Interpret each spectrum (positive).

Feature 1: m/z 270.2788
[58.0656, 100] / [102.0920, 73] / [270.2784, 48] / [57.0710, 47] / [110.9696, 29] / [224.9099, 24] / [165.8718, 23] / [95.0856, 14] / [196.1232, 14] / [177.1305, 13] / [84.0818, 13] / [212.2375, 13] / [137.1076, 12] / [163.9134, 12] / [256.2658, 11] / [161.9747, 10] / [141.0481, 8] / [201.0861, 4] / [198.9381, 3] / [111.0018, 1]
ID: Tentative composition C17H36NO+. Retention time: 58 s.

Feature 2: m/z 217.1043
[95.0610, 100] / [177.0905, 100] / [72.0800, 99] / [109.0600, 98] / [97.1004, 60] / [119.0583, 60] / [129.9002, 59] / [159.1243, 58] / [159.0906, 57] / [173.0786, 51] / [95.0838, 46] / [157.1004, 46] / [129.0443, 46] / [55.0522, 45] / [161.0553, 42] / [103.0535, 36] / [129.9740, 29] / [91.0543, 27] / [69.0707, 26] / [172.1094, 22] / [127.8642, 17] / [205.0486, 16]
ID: Tentative composition C8H18NaO5+. The call may need more than this one scan. Much of the strong signal is not assigned to this ion. Retention time: 60 s.

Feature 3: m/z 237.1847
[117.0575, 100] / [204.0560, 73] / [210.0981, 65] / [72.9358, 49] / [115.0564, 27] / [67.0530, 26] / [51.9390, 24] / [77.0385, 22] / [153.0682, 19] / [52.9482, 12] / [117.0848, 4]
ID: The ion is C15H25O2+. This scan alone may not settle the call. Much of the strong signal is not assigned to this ion. Retention time: 59 s.

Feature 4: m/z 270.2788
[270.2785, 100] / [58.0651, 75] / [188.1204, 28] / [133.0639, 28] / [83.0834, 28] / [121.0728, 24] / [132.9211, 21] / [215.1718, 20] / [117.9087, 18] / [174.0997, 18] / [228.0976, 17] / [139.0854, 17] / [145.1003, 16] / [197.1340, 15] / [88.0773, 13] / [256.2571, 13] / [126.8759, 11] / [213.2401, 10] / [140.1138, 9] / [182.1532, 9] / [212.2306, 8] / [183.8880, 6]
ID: Tentative composition C17H36NO+. Much of the strong signal is not assigned to this ion. Retention time: 59 s.

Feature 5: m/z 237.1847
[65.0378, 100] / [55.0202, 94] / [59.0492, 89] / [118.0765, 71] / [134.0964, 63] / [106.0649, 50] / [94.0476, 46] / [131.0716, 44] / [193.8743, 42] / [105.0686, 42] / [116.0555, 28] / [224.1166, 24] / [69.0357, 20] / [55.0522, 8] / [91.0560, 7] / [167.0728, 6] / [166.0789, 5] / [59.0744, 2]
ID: Tentative composition C15H25O2+. Much of the strong signal is not assigned to this ion. Retention time: 59 s.

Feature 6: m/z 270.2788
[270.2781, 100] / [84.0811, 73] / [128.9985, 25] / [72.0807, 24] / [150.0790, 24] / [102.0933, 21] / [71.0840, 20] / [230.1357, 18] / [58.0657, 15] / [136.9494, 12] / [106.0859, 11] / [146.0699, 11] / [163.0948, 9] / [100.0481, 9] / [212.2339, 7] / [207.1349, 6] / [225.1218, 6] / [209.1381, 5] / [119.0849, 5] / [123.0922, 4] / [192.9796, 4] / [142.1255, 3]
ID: Tentative composition C17H36NO+. Retention time: 61 s.

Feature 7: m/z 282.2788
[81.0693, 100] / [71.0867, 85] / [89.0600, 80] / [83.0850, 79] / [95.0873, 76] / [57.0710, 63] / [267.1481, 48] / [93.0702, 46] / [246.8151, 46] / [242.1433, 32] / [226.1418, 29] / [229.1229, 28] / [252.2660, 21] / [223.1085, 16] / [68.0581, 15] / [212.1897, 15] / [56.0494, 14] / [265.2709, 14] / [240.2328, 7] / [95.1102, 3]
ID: Small ions: 83.0850 C6H11+, 81.0693 C6H9+, 56.0494 C3H6N+. Retention time: 61 s.

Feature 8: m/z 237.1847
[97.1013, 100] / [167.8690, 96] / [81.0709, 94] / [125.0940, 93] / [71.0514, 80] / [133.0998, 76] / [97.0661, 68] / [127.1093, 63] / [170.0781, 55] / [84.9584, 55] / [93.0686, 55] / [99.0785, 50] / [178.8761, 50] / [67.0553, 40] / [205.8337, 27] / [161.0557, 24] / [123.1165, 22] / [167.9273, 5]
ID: Tentative composition C15H25O2+. Much of the strong signal is not assigned to this ion. Retention time: 59 s.

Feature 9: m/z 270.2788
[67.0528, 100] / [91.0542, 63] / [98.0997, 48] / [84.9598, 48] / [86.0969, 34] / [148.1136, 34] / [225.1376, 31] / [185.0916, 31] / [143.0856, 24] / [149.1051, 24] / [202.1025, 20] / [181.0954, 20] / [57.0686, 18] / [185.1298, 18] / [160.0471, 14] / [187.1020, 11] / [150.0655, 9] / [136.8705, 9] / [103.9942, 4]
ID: The ion is C17H36NO+. This scan alone may not settle the call. Much of the strong signal is not assigned to this ion. Retention time: 58 s.

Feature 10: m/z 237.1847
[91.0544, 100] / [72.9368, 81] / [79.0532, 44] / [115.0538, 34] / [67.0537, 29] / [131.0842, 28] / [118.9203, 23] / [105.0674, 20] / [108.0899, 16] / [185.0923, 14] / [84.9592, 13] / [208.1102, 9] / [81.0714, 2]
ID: The ion is C15H25O2+. Retention time: 62 s.

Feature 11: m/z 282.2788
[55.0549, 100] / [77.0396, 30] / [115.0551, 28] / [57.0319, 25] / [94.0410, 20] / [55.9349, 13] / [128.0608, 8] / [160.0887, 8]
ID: The ion is C18H36NO+. Retention time: 61 s.

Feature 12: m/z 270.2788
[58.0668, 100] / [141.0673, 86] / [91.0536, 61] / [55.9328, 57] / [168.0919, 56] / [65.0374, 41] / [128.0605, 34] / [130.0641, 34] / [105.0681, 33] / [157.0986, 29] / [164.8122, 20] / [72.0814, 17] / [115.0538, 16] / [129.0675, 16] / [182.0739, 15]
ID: The ion is C17H36NO+. This scan alone may not settle the call. Much of the strong signal is not assigned to this ion. Retention time: 62 s.

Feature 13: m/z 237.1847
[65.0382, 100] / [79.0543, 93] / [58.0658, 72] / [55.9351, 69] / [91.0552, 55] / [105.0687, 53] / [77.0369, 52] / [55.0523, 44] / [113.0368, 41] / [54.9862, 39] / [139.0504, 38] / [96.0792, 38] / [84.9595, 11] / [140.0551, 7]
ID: The ion is C15H25O2+. Much of the strong signal is not assigned to this ion. Retention time: 63 s.

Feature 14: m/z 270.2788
[58.0657, 100] C3H8N+ / [55.0539, 35] C4H7+ / [55.0171, 33] C3H3O+ / [212.1178, 30] / [84.0811, 27] C5H10N+ loss of C12H26O / [107.0609, 24] / [71.0839, 22] / [112.1156, 13] / [206.8827, 10] / [72.0803, 8] C4H10N+ loss of C13H26O / [57.0711, 5] / [52.0740, 2] / [160.9296, 1]
ID: Tentative composition C17H36NO+. Estimated probability 0.84. Retention time: 62 s.

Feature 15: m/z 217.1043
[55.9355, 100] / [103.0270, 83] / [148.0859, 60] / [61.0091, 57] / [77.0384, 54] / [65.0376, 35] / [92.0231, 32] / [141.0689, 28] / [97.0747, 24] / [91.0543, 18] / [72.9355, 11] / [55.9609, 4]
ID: Small ions: 141.0689 C11H9+, 91.0543 C7H7+, 77.0384 C6H5+. Retention time: 58 s.

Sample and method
Source: Tunicata
Mass spectrometer: 6545 Q-TOF LC/MS
Preparation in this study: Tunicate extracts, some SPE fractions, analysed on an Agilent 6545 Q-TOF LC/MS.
Method: Agilent 6545 Q-TOF LC/MS
Material: tunicate
Dataset: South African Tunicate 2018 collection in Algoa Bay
